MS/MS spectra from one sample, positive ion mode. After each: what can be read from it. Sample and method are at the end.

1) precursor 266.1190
137.071|1000 "C7H9N2O+"
175.088|912 "C10H11N2O+ (loss of C2H5NO3)"
92.050|661 "C6H6N+"
130.049|645 "C5H8NO3+"
84.044|606 "C4H6NO+"
120.045|588 "C7H6NO+"
147.092|347 "C9H11N2+"
203.086|302
121.050|263
248.103|230 "C12H14N3O3+ (loss of H2O)"
132.067|153 "C5H10NO3+"
109.076|151 "C6H9N2+"
130.066|145 "C9H8N+"
204.090|104
249.090|102
129.066|91 "C5H9N2O2+"
131.060|88 "C8H7N2+"
186.056|78 "C11H8NO2+ (loss of CH8N2O2)"
138.074|71
93.056|70
197.021|62
145.072|55
108.068|54
102.057|53 "C4H8NO2+"
119.062|51 "C7H7N2+"
162.968|50
157.073|48
85.046|42
203.102|42
Call: Ion C12H16N3O4+, likely [M+H]+ of C12H15N3O4; structure open. Estimated probability 0.75. Retention 3.4 min.

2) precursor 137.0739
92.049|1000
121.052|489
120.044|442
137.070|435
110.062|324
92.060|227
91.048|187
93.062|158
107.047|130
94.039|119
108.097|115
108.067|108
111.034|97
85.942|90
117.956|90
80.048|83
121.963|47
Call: Neutral losses: HCN to 110.062. Fragments with one fitting formula: 110.062 C6H8NO+. No confident formula. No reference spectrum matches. Retention 3.3 min.

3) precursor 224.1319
165.054|1000 "C9H9O3+ (loss of C3H9N)"
93.070|592 "C7H9+"
91.056|422
121.065|378 "C8H9O+"
166.059|256
91.068|231
119.048|108 "C8H7O+"
92.055|103
149.017|100
119.057|92
118.046|89
91.047|86
116.972|86
161.877|86
165.087|86
180.935|86
84.081|83 "C5H10N+"
135.045|81 "C8H7O2+ (loss of C4H11NO)"
115.981|78
118.056|78
184.074|78
172.012|75
222.124|64
158.093|61
165.132|58
103.053|47 "C8H7+"
Call: The ion is C12H18NO3+. A better scan would help confirm this. Estimated probability 0.95. Retention 3.6 min.

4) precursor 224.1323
165.055|1000 "C9H9O3+ (loss of C3H9N)"
224.129|938 "C12H18NO3+ precursor"
121.063|604 "C8H9O+"
91.055|560 "C7H7+"
93.075|428
166.057|167
89.038|95 "C7H5+"
84.959|92
103.053|92 "C8H7+"
78.049|89
79.058|89
133.107|89
158.955|89
113.094|86
120.047|86
149.991|86
95.051|83
144.057|83
84.081|80 "C5H10N+"
106.905|80
80.061|77
149.023|77
185.106|77
216.916|74
106.058|71
165.152|71
107.067|68
136.951|68
135.973|45
79.015|42
102.941|42
164.183|42
165.926|42
166.990|42
Call: Ion formula probably C12H18NO3+. A better scan would help confirm this. Estimated probability 0.88. Retention 3.0 min.

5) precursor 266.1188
137.071|1000 "C7H9N2O+"
92.050|739 "C6H6N+"
84.045|667 "C4H6NO+"
175.087|650 "C10H11N2O+ (loss of C2H5NO3)"
120.045|390 "C7H6NO+"
203.082|381 "C11H11N2O2+ (loss of CH5NO2)"
130.050|295 "C5H8NO3+"
147.092|271 "C9H11N2+"
121.052|165
248.102|102 "C12H14N3O3+ (loss of H2O)"
130.063|98
131.063|85
176.089|80
132.069|77
249.090|75 "C12H13N2O4+ (loss of NH3)"
145.077|72 "C9H9N2+"
93.051|68
221.092|65 "C11H13N2O3+ (loss of CH3NO)"
138.076|61
147.116|56 "C11H15+"
186.055|55 "C11H8NO2+ (loss of CH8N2O2)"
109.075|48 "C6H9N2+"
85.048|47
102.056|45 "C4H8NO2+"
175.113|44
266.117|44 "C12H16N3O4+ precursor"
204.082|42
249.107|41
Call: Ion C12H16N3O4+, likely [M+H]+ of C12H15N3O4; structure open. Estimated probability 0.76. Retention 3.2 min.

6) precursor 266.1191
84.045|1000 "C4H6NO+"
175.088|805 "C10H11N2O+ (loss of C2H5NO3)"
137.071|703 "C7H9N2O+"
92.049|589 "C6H6N+"
203.082|453 "C11H11N2O2+ (loss of CH5NO2)"
120.044|437 "C7H6NO+"
121.049|368 "C4H9O4+"
147.093|303 "C9H11N2+"
249.103|260
248.102|258 "C12H14N3O3+ (loss of H2O)"
130.054|242
131.061|116 "C8H7N2+"
183.089|103
158.062|100
109.077|92 "C6H9N2+"
107.062|87 "C6H7N2+"
93.055|84
120.062|84
174.081|84
147.108|82
219.102|82
135.064|79 "C5H11O4+"
174.105|79 "C10H12N3+ (loss of C2H4O4)"
176.981|79
94.067|76
102.055|76 "C4H8NO2+"
129.068|76 "C5H9N2O2+"
132.067|76 "C5H10NO3+"
167.995|76
219.032|76
224.927|76
135.116|74 "C10H15+"
219.063|74
220.043|74
228.894|74
166.046|71
Call: Ion C12H16N3O4+, likely [M+H]+ of C12H15N3O4; structure open. Estimated probability 0.72. Retention 3.5 min.

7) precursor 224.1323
224.130|1000 "C12H18NO3+ precursor"
165.056|451 "C9H9O3+ (loss of C3H9N)"
91.053|372 "C7H7+"
93.070|267 "C7H9+"
79.054|190 "C6H7+"
121.071|177
92.058|120
103.053|109 "C8H7+"
156.079|96
165.071|96
166.083|83
178.995|81
81.038|79
167.064|74
122.078|72
77.041|70
166.064|70
171.028|68
178.980|68
89.041|63
215.040|63
127.039|59 "C6H7O3+ (loss of C6H11N)"
222.115|57
180.020|53
191.047|53
196.977|53
90.902|50
149.019|50
132.050|48
132.094|48
164.988|48
119.046|46
160.982|46
162.054|46 "C9H8NO2+ (loss of C3H10O)"
88.930|42
149.036|42
Call: The ion is C12H18NO3+. A better scan would help confirm this. Estimated probability 0.91. Retention 3.0 min.

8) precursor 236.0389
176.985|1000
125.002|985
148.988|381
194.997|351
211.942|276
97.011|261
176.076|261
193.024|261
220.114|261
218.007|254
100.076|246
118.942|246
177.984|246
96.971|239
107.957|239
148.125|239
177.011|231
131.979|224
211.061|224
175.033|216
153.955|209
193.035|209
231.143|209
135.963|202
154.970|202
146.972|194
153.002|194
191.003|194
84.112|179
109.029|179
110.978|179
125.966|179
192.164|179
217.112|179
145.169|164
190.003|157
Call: No confident formula. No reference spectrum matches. Retention 3.7 min.

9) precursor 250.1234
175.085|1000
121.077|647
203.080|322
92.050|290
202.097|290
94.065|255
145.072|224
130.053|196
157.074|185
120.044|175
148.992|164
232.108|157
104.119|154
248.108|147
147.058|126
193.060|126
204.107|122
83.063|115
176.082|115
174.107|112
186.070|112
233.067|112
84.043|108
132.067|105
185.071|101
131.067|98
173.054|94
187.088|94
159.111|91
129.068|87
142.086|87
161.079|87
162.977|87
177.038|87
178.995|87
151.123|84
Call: Neutral losses: C5H7NO3 to 121.077. Fragments with one fitting formula: 104.119 C4H14N3+. No confident formula. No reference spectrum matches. Retention 3.3 min.

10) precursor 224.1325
165.054|1000 "C9H9O3+ (loss of C3H9N)"
91.055|521 "C7H7+"
224.129|440
93.069|263 "C7H9+"
121.065|240 "C8H9O+"
103.053|173 "C8H7+"
139.073|112
84.041|88
222.121|79
123.054|75
107.948|73
122.071|73
93.084|67
145.082|65
79.057|61
92.058|61
163.036|61
95.047|59
147.010|59
78.049|55
119.049|55 "C8H7O+"
102.974|53
120.057|53
133.100|51 "C10H13+ (loss of C2H5NO3)"
183.081|51
206.104|51
96.054|49
194.997|49
77.041|47
119.059|47
132.961|47
198.016|47
154.062|45
178.121|43 "C11H16NO+ (loss of CH2O2)"
Call: The ion is C12H18NO3+. A better scan would help confirm this. Estimated probability 0.97. Retention 3.6 min.

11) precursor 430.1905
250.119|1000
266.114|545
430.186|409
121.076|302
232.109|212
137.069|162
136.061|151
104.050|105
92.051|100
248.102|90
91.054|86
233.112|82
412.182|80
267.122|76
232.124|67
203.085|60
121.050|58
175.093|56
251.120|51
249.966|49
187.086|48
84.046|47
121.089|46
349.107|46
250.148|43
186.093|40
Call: No confident formula. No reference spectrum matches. Retention 3.1 min.

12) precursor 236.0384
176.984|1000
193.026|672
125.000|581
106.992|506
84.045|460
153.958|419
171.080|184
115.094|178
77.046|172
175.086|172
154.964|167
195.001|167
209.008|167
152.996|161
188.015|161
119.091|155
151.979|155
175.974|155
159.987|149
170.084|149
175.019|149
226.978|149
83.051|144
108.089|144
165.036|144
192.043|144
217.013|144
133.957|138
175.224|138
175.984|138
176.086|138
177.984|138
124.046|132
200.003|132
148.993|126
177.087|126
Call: Neutral losses: C5H7NO3 to 106.992. Fragments with one fitting formula: 84.045 C4H6NO+, 83.051 C5H7O+. No confident formula. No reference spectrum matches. Retention 2.9 min.

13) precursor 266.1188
137.071|1000 "C7H9N2O+"
175.088|716 "C10H11N2O+ (loss of C2H5NO3)"
84.045|551 "C4H6NO+"
92.050|502 "C6H6N+"
203.082|378 "C11H11N2O2+ (loss of CH5NO2)"
120.045|372 "C7H6NO+"
130.051|361 "C5H8NO3+"
147.093|288 "C9H11N2+"
121.053|256
248.106|162 "C12H14N3O3+ (loss of H2O)"
130.064|142 "C9H8N+"
176.091|115
131.061|110 "C8H7N2+"
249.087|106 "C12H13N2O4+ (loss of NH3)"
138.074|95
109.076|89 "C6H9N2+"
129.066|78 "C5H9N2O2+"
249.090|78
221.093|67 "C11H13N2O3+ (loss of CH3NO)"
119.060|54 "C7H7N2+"
109.083|53
102.054|51 "C4H8NO2+"
132.068|49
85.047|46
204.088|43
93.058|40
Call: Ion C12H16N3O4+, likely [M+H]+ of C12H15N3O4; structure open. Estimated probability 0.76. Retention 3.2 min.

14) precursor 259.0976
84.044|1000 "C4H6NO+"
130.050|727 "C5H8NO3+"
148.059|565 "C5H10NO4+"
176.984|226
241.089|204
177.978|185
195.078|172 "C9H11N2O3+ (loss of CH2O2 + H2O)"
102.058|168
147.078|159 "C5H11N2O3+"
84.958|135
174.988|129
194.999|127
148.987|125
159.974|125
166.124|118
94.060|116
158.995|112
130.060|108
131.055|92
102.051|86
223.175|82
142.973|80
191.003|75
214.121|75
109.061|73 "C2H9N2O3+"
157.023|73 "C5H5N2O4+"
195.114|73
213.092|73
243.146|73
168.052|71 "C4H10NO6+ (loss of C6H5N)"
212.125|71
130.078|69
184.956|69
85.051|65
118.947|65
157.970|65
Call: Ion formula probably C10H15N2O6+. A better scan would help confirm this. Estimated probability 0.87. Retention 2.9 min.

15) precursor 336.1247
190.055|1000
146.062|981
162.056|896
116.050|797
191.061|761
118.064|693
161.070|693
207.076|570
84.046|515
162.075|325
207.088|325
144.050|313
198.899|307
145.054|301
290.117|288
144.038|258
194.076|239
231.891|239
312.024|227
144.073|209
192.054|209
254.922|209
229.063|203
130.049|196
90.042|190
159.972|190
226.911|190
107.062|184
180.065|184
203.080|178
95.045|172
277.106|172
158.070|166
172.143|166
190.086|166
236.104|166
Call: Neutral losses: CH2O2 to 290.117. Fragments with one fitting formula: 84.046 C4H6NO+. No confident formula. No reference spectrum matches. Retention 2.9 min.
